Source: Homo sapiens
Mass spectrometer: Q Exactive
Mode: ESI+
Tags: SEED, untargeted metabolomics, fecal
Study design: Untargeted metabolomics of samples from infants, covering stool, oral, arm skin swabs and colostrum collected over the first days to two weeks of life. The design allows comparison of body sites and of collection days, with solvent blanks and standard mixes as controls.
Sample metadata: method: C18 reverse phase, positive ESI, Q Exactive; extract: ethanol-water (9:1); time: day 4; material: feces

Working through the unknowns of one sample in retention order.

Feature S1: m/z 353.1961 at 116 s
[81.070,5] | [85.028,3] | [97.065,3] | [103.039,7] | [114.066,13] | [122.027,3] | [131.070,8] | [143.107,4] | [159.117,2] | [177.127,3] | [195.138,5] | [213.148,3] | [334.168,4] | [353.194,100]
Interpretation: Fragments with one fitting formula: 159.117 C12H15+, 103.039 C4H7O3+, 85.028 C4H5O2+, 81.070 C6H9+. Formula: undetermined. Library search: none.

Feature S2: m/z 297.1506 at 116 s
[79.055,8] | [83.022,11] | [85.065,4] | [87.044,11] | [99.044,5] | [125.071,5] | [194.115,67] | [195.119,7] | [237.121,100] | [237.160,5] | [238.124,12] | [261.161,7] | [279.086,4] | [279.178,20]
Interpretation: Fragments with one fitting formula: 87.044 C4H7O2+, 79.055 C6H7+. Formula: undetermined. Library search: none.

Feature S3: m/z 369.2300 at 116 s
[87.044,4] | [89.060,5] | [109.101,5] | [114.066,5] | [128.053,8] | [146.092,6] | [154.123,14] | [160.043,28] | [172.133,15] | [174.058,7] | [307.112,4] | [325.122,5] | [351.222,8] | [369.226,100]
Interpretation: Fragments with one fitting formula: 109.101 C8H13+, 89.060 C4H9O2+, 87.044 C4H7O2+. Formula: undetermined. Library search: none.

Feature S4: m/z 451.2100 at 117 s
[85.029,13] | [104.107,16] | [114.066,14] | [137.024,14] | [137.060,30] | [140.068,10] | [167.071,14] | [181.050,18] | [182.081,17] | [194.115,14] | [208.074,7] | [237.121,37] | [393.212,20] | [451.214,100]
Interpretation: Fragments with one fitting formula: 104.107 C5H14NO+, 85.029 C4H5O2+. Formula: undetermined. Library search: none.

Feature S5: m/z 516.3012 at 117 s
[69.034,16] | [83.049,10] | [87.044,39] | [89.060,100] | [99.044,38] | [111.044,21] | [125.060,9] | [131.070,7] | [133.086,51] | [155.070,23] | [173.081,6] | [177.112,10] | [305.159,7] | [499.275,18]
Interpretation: Neutral losses: NH3 to 499.275. Fragments: 133.086 C6H13O3+, 99.044 C5H7O2+, 89.060 C4H9O2+, 87.044 C4H7O2+. Ion formula probably C22H46NO12+. Estimated probability 0.69.
Structure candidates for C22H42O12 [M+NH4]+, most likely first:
OCCOCCOCCOCCOC1COC2C(OCCOCCOCCOCCO)COC12: 0.28
O=C(CCCCC(=O)OCCOCCOCCOCCO)OCCOCCOCCOCCO: 0.06
OCCOCCOCCOCCOCCOC1COC2C(OCCOCCOCCO)COC12 (in silico): 0.03
none of these: 0.63

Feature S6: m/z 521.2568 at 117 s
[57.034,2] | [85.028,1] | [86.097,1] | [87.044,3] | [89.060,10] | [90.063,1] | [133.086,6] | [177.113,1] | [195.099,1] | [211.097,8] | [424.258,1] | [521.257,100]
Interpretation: Fragments with one fitting formula: 89.060 C4H9O2+, 87.044 C4H7O2+, 86.097 C5H12N+, 85.028 C4H5O2+, 57.034 C3H5O+. Formula: undetermined. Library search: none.

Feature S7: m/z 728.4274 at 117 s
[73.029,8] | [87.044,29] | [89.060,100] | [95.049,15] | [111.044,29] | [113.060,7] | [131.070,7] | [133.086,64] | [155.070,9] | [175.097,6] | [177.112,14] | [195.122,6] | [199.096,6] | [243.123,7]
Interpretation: Fragments with one fitting formula: 89.060 C4H9O2+, 87.044 C4H7O2+, 73.029 C3H5O2+. Formula: undetermined. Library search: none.

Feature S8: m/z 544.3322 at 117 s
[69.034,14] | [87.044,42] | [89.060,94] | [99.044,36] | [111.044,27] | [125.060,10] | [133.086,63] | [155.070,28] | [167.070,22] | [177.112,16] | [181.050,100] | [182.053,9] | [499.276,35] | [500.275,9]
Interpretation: Neutral losses: C2H7N to 499.276. Fragment formulas: 499.276 C22H43O12+, 181.050 C9H9O4+, 133.086 C6H13O3+, 99.044 C5H7O2+, 89.060 C4H9O2+, 87.044 C4H7O2+. Ion formula probably C24H50NO12+. Estimated probability 0.63.

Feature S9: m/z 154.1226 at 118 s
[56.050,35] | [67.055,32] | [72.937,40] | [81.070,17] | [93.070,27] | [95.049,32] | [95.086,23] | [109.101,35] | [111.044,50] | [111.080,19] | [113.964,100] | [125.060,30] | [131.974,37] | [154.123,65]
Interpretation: Neutral losses: CH3NO to 109.101, C3H9N to 95.049. Assigned ions: 109.101 C8H13+, 95.049 C6H7O+, 93.070 C7H9+, 67.055 C5H7+. Composition C9H16NO+; not identified further. Estimated probability 0.96.

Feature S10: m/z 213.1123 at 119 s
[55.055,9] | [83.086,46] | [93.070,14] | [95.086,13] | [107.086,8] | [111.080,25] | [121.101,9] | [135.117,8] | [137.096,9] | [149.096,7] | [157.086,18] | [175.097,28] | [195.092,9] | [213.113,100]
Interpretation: Neutral losses: CH2O2 + H2O to 149.096. Fragment formulas: 175.097 C8H15O4+, 111.080 C7H11O+, 83.086 C6H11+. Ion C11H17O4+, likely [M+H]+ of C11H16O4; structure open. Estimated probability 0.78.
Structure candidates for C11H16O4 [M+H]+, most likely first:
8-oxo-8-prop-2-ynoxyoctanoic acid, C#CCOC(=O)CCCCCCC(=O)O: 0.24
none of these: 0.76

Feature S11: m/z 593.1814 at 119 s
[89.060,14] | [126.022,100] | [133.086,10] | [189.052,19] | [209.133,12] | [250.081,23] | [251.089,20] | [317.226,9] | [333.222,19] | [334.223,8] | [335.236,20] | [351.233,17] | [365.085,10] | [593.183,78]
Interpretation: Ion C26H34NaO14+, likely [M+Na]+ of C26H34O14; structure open. This scan alone may not settle the call. Estimated probability 0.84.
Structure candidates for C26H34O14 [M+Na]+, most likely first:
COc1cc(C(=O)OCC2OC(Oc3c(OC)cc(CC(O)CO)cc3OC)C(O)C(O)C2O)cc(OC)c1O (in silico): 0.11
none of these: 0.89

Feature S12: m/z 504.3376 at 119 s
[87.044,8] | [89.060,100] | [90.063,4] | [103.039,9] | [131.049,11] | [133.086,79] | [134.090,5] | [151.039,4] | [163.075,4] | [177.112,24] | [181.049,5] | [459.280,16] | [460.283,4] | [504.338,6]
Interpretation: Neutral losses: C2H7N to 459.280. Main product ions: 177.112 C8H17O4+, 133.086 C6H13O3+, 89.060 C4H9O2+. [M+NH4]+ of C22H46O11; best candidate, uncertain: CCOCCOCCOCCOCCOCCOCCOCCOCCOCCOCCO. Estimated probability 0.63.
Structure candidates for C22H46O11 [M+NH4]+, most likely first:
CCOCCOCCOCCOCCOCCOCCOCCOCCOCCOCCO: 0.63
OCCOCCOCCOCCOCCCCOCCOCCOCCOCCOCCO: 0.03
none of these: 0.34

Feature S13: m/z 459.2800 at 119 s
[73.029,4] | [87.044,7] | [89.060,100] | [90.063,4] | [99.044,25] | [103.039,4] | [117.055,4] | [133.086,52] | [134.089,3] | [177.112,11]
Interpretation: Fragment formulas: 133.086 C6H13O3+, 89.060 C4H9O2+. Likely decaethylene glycol, OCCOCCOCCOCCOCCOCCOCCOCCOCCOCCO (C20H42O11, [M+H]+). Estimated probability 0.76.
Structure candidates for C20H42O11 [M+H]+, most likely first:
decaethylene glycol, OCCOCCOCCOCCOCCOCCOCCOCCOCCOCCO: 0.76
none of these: 0.24

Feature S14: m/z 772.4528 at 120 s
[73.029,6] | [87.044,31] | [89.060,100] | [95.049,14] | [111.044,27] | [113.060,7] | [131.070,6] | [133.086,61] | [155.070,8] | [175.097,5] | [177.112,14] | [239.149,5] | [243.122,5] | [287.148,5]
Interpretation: Fragments with one fitting formula: 89.060 C4H9O2+, 87.044 C4H7O2+, 73.029 C3H5O2+. Formula: undetermined. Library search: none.

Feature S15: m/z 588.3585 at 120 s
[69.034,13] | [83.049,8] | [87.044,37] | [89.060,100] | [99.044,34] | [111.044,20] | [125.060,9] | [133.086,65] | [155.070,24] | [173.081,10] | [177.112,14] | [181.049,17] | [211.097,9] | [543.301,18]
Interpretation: Neutral losses: C2H7N to 543.301. Assigned ions: 133.086 C6H13O3+, 99.044 C5H7O2+, 89.060 C4H9O2+, 87.044 C4H7O2+. Ion C26H54NO13+, likely [M+NH4]+ of C26H50O13; structure open. Estimated probability 0.86.

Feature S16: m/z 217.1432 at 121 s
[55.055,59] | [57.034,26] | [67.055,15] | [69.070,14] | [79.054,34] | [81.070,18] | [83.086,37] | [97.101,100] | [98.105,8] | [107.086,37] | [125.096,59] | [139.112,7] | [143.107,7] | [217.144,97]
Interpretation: Peaks explained: 125.096 C8H13O+, 97.101 C7H13+, 55.055 C4H7+. Tentatively the lipid MG 8:0;O (C11H22O5, [M+H-H2O]+). Estimated probability 0.78.

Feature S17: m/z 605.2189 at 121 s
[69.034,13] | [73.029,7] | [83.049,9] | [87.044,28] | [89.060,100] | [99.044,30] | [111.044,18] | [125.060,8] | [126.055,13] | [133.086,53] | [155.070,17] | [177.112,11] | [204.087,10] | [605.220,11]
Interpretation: Tentatively Lyoniresinol 9'-glucoside, COc1cc(C2c3c(cc(OC)c(O)c3OC)CC(CO)C2COC2OC(CO)C(O)C(O)C2O)cc(OC)c1O or a related isomer (C28H38O13, [M+Na]+). This scan alone may not settle the call. Estimated probability 0.64.
Structure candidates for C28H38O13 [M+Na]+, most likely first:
Lyoniresinol 9'-glucoside, COc1cc(C2c3c(cc(OC)c(O)c3OC)CC(CO)C2COC2OC(CO)C(O)C(O)C2O)cc(OC)c1O: 0.21
Lyoniresinol 9-glucoside, COc1cc(C2c3c(cc(OC)c(O)c3OC)CC(COC3OC(CO)C(O)C(O)C3O)C2CO)cc(OC)c1O: 0.04
COc1cc(C2c3c(cc(OC)c(O)c3OC)CC(CO)C2C2(OC)OC(CO)C(O)C(O)C2O)cc(OC)c1O: 0.03
none of these: 0.72

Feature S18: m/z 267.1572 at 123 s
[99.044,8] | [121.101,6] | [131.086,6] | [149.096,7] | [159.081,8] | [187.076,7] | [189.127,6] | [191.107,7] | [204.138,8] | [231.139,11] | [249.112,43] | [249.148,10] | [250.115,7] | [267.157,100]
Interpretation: Fragments with one fitting formula: 131.086 C10H11+, 121.101 C9H13+. Formula: undetermined. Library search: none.

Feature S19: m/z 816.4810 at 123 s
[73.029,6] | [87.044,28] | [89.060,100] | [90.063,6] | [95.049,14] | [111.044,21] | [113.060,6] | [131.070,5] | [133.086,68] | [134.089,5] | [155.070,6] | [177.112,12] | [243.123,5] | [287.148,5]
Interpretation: Fragments with one fitting formula: 89.060 C4H9O2+, 87.044 C4H7O2+, 73.029 C3H5O2+. Formula: undetermined. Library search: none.

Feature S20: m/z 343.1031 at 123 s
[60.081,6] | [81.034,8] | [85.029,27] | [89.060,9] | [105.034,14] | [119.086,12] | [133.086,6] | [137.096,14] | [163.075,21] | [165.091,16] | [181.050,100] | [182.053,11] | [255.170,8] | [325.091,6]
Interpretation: Neutral losses: C6H10O5 to 181.050. Fragments: 181.050 C9H9O4+, 165.091 C10H13O2+, 163.075 C10H11O2+, 137.096 C9H13O+, 105.034 C7H5O+, 85.029 C4H5O2+. Ion C15H19O9+, likely [M+H]+ of C15H18O9; structure open. Estimated probability 0.76.

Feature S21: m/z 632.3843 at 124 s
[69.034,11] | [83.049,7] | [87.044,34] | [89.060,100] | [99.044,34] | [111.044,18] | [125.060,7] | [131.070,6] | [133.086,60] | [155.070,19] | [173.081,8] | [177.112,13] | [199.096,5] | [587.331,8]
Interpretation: Main product ions: 133.086 C6H13O3+, 99.044 C5H7O2+, 89.060 C4H9O2+. Ion formula probably C28H58NO14+. Estimated probability 0.59.

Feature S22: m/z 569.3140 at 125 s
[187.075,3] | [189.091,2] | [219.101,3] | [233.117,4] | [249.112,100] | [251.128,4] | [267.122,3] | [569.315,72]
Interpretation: Likely dodecaethylene glycol, OCCOCCOCCOCCOCCOCCOCCOCCOCCOCCOCCOCCO (C24H50O13, [M+Na]+). Likely class: Organooxygen compounds. This ion alone may not settle the call. Estimated probability 0.78.

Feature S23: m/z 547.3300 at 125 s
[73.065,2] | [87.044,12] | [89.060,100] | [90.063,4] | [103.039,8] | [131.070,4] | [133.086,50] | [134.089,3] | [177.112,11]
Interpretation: Main product ions: 133.086 C6H13O3+, 89.060 C4H9O2+, 87.044 C4H7O2+. Likely dodecaethylene glycol, OCCOCCOCCOCCOCCOCCOCCOCCOCCOCCOCCOCCO (C24H50O13, [M+H]+). Likely class: Organooxygen compounds. Estimated probability 0.84.
Structure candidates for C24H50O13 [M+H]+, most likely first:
dodecaethylene glycol, OCCOCCOCCOCCOCCOCCOCCOCCOCCOCCOCCOCCO: 0.84
none of these: 0.16

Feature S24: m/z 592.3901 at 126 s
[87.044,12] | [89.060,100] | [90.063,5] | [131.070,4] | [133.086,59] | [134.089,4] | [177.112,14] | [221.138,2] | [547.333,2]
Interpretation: Fragments: 177.112 C8H17O4+, 133.086 C6H13O3+, 89.060 C4H9O2+. Ion C26H58NO13+, likely [M+NH4]+ of C26H54O13; structure open. Estimated probability 0.77.
Structure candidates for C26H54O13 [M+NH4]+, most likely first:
CCOCCOCCOCCOCCOCCOCCOCCOCCOCCOCCOCCOCCO: 0.43
OCCOCCOCCOCCOCCOCCCCOCCOCCOCCOCCOCCOCCO: 0.05
none of these: 0.52

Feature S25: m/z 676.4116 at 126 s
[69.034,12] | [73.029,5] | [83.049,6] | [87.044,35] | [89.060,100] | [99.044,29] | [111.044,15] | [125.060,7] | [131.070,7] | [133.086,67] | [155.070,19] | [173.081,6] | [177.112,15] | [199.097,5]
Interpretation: Peaks explained: 133.086 C6H13O3+, 89.060 C4H9O2+, 87.044 C4H7O2+. Ion formula probably C30H62NO15+. Estimated probability 0.59.
Structure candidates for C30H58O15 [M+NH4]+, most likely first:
CCOCCOCCOCCOCCOCCOC1COC2C(OCCOCCOCCOCCOCCOCCO)COC12 (in silico): 0.12
none of these: 0.88

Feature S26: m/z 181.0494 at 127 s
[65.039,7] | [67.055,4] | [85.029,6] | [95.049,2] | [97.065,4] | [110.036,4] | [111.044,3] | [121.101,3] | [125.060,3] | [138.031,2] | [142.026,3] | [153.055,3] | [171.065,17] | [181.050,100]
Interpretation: Neutral losses: CO to 153.055, C3H2O3 to 95.049. Peaks explained: 125.060 C7H9O2+, 111.044 C6H7O2+, 97.065 C6H9O+, 85.029 C4H5O2+, 67.055 C5H7+, 65.039 C5H5+. Composition C9H9O4+; not identified further. May be an in-source fragment. Estimated probability 1.00.

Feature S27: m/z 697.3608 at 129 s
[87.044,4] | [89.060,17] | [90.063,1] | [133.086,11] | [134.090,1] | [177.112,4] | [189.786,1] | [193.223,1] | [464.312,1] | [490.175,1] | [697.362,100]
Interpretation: Ion formula probably C30H58NaO16+. This ion alone may not settle the call. Estimated probability 0.71.

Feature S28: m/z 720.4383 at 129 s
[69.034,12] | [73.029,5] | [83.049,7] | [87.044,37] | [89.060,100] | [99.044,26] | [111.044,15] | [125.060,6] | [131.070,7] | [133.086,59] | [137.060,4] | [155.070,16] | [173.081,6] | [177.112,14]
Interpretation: Fragments with one fitting formula: 89.060 C4H9O2+, 87.044 C4H7O2+, 73.029 C3H5O2+. Tentative formulas, best first: C32H66NO16+, score 0.09. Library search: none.

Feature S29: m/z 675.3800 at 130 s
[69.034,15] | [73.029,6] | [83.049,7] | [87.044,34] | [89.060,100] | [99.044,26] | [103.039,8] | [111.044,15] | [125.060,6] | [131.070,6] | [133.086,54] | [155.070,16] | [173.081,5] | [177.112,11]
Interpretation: Fragment formulas: 133.086 C6H13O3+, 89.060 C4H9O2+. Ion C30H59O16+, likely [M+H]+ of C30H58O16; structure open. Estimated probability 0.72.
Structure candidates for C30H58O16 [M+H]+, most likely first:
OCCOCCOCCOCCOCCOCCOC1COC2C(OCCOCCOCCOCCOCCOCCO)COC12 (in silico): 0.07
OCCOCCOCCOCCOCCOCCOCCOC1COC2C(OCCOCCOCCOCCOCCO)COC12 (in silico): 0.04
none of these: 0.89
